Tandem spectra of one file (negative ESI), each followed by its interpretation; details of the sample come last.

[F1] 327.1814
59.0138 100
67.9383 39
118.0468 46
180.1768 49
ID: Tentative composition C17H27O6-. This scan alone may not settle the call. The spectrum may be mixed. Elutes at 13.4 min. CE 30.

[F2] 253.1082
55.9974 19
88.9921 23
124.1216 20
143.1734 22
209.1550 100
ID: Tentative composition C13H17O5-. This ion alone may not settle the call. The spectrum may be mixed. Elutes at 13.4 min. CE 30.

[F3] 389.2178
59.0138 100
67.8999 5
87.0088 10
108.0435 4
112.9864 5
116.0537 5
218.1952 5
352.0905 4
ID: The ion is C19H33O8-. This scan alone may not settle the call. (p = 0.98) The spectrum may be mixed. Elutes at 13.4 min. CE 30.
Peaks:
- 59.0138 C2H3O2-
- 87.0088 C3H3O3-

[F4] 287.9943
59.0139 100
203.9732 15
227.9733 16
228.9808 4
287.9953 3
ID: Mass differences fit C2H4O2 to 227.9733. Formula candidates: C8H8N3O5P2- (96% of fragment height). The first would be C8H9N3O5P2 as [M-H]-. If C8H8N3O5P2-: assigned ions: 227.9733 C6H4N3O3P2-, 203.9732 C4H4N3O3P2-, 59.0139 C2H3O2-. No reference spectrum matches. Elutes at 13.4 min. CE 30.

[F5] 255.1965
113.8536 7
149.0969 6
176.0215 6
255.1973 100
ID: Tentative composition C15H27O3-. This scan alone may not settle the call. The spectrum may be mixed. Elutes at 13.4 min. CE 30.

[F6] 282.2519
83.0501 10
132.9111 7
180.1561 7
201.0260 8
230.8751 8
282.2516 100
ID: Tentative composition C18H33O2-. The selected precursor is its M+1 isotope peak. Elutes at 13.4 min. CE 30.

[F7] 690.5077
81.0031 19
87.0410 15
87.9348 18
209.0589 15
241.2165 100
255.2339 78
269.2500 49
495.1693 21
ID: Probably PE 32:0, C37H74NO8P, as [M-H]-. (p = 0.75). Elutes at 13.4 min. CE 30.
Peaks:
- 209.0589 C7H14O5P-
- 241.2165 C15H29O2-
- 255.2339 C16H31O2-

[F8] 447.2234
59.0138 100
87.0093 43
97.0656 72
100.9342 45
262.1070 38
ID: Tentative composition C21H35O10-. (p = 0.89). Elutes at 13.5 min. CE 30.
Peaks:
- 59.0138 C2H3O2-
- 87.0093 C3H3O3-
- 97.0656 C6H9O-

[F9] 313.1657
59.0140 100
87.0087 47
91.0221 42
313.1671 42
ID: Tentative composition C16H25O6-. This scan alone may not settle the call. (p = 0.87) The spectrum may be mixed. Elutes at 13.5 min. CE 30.
Peaks:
- 59.0140 C2H3O2-
- 87.0087 C3H3O3-
- 313.1671 C16H25O6- precursor

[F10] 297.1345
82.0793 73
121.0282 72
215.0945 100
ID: Tentative composition C15H21O6-. This scan alone may not settle the call. The spectrum may be mixed. Elutes at 13.5 min. CE 30.

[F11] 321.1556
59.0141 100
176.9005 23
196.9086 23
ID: The ion is C14H25O8-. This scan alone may not settle the call. (p = 0.93). Elutes at 13.5 min. CE 30.
Peaks:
- 59.0141 C2H3O2-

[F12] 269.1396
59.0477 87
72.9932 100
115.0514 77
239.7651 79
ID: Tentative composition C14H21O5-. This scan alone may not settle the call. The spectrum may be mixed. Elutes at 13.5 min. CE 30.

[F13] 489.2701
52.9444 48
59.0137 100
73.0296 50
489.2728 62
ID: Tentative composition C24H41O10-. This ion alone may not settle the call. (p = 0.63) The spectrum may be mixed. Elutes at 13.5 min. CE 30.
Peaks:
- 59.0137 C2H3O2-
- 73.0296 C3H5O2-
- 489.2728 C24H41O10- precursor

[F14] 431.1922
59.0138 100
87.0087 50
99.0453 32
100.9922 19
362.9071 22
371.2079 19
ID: Tentative composition C20H31O10-. (p = 0.62) The spectrum may be mixed. Elutes at 13.5 min. CE 30.
Peaks:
- 59.0138 C2H3O2-
- 87.0087 C3H3O3-
- 99.0453 C5H7O2-

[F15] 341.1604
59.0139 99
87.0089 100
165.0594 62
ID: Tentative composition C17H25O7-. (p = 0.81) The spectrum may be mixed. Elutes at 13.5 min. CE 30.
Peaks:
- 59.0139 C2H3O2-
- 87.0089 C3H3O3-

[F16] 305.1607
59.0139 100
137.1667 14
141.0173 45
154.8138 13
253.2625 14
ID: The ion is C14H25O7-. This scan alone may not settle the call. (p = 0.95) The spectrum may be mixed. Elutes at 13.5 min. CE 30.
Peaks:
- 59.0139 C2H3O2-

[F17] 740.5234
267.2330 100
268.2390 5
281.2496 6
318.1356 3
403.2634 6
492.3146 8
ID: Tentative composition C41H75NO8P-. (p = 0.72). Elutes at 13.5 min. CE 30.
Peaks:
- 267.2330 C17H31O2-
- 281.2496 C18H33O2-
- 403.2634 C28H35O2-
Chance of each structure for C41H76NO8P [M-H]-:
- CCCCCCC=CCC=CCCCCCCCC(=O)NCCOP(=O)(O)OCC(O)COC(=O)CCCCCCCC=CCCCCCCC 0.16
- other 0.84

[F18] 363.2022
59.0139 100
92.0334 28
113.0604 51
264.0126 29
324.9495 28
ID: Tentative composition C17H31O8-. (p = 0.87). Elutes at 13.5 min. CE 30.
Peaks:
- 59.0139 C2H3O2-
- 113.0604 C6H9O2-

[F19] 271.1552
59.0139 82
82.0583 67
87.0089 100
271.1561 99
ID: Tentative composition C14H23O5-. This scan alone may not settle the call. (p = 0.83) The spectrum may be mixed. Elutes at 13.5 min. CE 30.
Peaks:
- 59.0139 C2H3O2-
- 87.0089 C3H3O3-
- 271.1561 C14H23O5- precursor

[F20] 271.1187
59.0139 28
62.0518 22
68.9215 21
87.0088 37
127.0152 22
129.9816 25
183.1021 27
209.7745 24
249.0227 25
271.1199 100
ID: The ion is C13H19O6-. This scan alone may not settle the call. Elutes at 13.5 min. CE 30.

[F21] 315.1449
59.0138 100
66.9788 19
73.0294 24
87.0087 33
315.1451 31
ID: Tentative composition C15H23O7-. (p = 0.54). Elutes at 13.5 min. CE 30.
Peaks:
- 59.0138 C2H3O2-
- 73.0294 C3H5O2-
- 87.0087 C3H3O3-
- 315.1451 C15H23O7- precursor

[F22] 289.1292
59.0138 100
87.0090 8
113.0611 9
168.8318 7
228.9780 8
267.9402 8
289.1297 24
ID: Tentative composition C13H21O7-. (p = 0.80) The spectrum may be mixed. Elutes at 13.5 min. CE 30.
Peaks:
- 59.0138 C2H3O2-
- 87.0090 C3H3O3-
- 113.0611 C6H9O2-
- 289.1297 C13H21O7- precursor

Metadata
Organism or sample type: Caenorhabditis elegans
Acquired on: Thermo Orbitrap ID-X Tribrid
Study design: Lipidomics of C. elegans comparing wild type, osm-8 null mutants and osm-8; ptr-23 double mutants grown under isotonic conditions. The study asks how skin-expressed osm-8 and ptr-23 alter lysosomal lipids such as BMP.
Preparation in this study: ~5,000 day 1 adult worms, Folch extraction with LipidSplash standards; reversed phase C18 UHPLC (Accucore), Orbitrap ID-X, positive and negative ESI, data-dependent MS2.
Run details: material: whole worms (day 1 adults); genotype: osm-8(dr170) mutant; medium: NGM plates with OP50, 51 mM NaCl; time: day 1 adult; method: negative mode lipidomics, C18
Dataset: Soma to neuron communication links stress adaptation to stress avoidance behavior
